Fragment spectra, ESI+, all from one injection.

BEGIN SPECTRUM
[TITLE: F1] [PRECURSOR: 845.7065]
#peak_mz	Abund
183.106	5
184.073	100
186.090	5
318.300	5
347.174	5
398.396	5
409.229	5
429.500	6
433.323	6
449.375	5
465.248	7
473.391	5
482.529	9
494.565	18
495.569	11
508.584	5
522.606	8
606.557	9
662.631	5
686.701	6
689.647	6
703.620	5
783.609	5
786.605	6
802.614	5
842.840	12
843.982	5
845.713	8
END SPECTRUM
Ion formula probably C48H98N2O7P+. This scan alone may not settle the call. (p = 0.76). It comes off at 632 s.
Peak formulas, by exact mass: 184.073 = C5H15NO4P+; 186.090 = C12H12NO+; 318.300 = C18H40NO3+; 398.396 = C25H52NO2+; 482.529 = C32H68NO+; 494.565 = C34H72N+; 508.584 = C35H74N+; 606.557 = C35H77NO4P+; 689.647 = C45H85O4+; 845.713 = C48H98N2O7P+ (precursor)

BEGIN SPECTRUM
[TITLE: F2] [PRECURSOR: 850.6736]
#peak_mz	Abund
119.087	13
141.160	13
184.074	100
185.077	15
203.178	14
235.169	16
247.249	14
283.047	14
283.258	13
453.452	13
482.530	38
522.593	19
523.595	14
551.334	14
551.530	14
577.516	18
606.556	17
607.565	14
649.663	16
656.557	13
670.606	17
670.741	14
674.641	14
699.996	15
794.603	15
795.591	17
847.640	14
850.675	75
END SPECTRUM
Mass differences fit C6H8O6 to 674.641, C6H12O6 to 670.606. It comes off at 659 s.

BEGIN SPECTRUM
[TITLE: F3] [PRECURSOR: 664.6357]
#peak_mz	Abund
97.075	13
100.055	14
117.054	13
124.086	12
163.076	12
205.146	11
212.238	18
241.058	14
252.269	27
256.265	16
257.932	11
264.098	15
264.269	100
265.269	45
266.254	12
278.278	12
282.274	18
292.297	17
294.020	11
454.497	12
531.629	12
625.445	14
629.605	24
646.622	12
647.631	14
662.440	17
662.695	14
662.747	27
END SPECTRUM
Mass differences fit H2O to 646.622. Low-mass fragments fit 124.086 C6H10N3+, 117.054 C5H9O3+. It comes off at 682 s.

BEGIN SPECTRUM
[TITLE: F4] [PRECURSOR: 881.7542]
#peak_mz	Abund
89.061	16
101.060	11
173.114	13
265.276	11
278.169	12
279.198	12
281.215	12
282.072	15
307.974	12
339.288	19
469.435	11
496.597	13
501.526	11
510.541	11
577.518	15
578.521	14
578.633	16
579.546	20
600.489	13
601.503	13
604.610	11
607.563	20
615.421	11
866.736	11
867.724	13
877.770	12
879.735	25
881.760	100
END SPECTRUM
Ion formula probably C55H102NaO6+. This ion alone may not settle the call. It comes off at 695 s.

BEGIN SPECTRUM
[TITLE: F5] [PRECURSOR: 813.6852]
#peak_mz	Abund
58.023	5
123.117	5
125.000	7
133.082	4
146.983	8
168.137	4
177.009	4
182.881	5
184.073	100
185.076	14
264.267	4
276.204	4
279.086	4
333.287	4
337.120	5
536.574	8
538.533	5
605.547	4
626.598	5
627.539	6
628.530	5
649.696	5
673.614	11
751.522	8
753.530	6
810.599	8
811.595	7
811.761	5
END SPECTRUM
C47H94N2O6P+; most likely C47H93N2O6P as [M+H]+. No structure assigned. Class: Sphingolipids. (p = 0.97). It comes off at 728 s.
Peak formulas, by exact mass: 123.117 = C9H15+; 125.000 = C2H6O4P+; 146.983 = C4H4O4P+; 184.073 = C5H15NO4P+; 264.267 = C18H34N+; 536.574 = C36H74NO+; 649.696 = C43H89N2O+

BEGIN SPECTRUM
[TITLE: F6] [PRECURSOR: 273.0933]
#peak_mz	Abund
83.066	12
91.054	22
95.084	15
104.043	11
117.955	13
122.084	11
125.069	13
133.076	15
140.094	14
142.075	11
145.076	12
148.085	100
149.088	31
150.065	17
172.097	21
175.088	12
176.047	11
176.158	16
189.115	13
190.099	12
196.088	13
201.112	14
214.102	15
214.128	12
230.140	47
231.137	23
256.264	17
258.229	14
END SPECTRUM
Low-mass fragments fit 91.054 C7H7+. Possible markers: 91.054 (benzyl or tropylium). It comes off at 738 s.

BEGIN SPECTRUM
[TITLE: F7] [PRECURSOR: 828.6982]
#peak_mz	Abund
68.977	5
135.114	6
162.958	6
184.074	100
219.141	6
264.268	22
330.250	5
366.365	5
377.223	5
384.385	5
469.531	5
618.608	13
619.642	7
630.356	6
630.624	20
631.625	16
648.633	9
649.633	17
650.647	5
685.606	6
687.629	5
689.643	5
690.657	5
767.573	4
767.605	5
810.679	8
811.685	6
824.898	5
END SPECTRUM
Ion formula probably C47H95N3O6P+. (p = 0.64). It comes off at 743 s.
Peak formulas, by exact mass: 184.074 = C5H15NO4P+; 264.268 = C18H34N+; 384.385 = C24H50NO2+; 619.642 = C42H83O2+; 810.679 = C47H93N3O5P+ loss of H2O

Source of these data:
Study organism: Pseudomonas aeruginosa group
Mass spectrometer: maXis
Study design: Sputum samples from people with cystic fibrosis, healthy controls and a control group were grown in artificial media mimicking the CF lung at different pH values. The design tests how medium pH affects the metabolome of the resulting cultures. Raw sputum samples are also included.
Sample metadata: material: sputum culture in artificial CF medium; setting: pH 7
Title: WinCF pH Experiments
MassIVE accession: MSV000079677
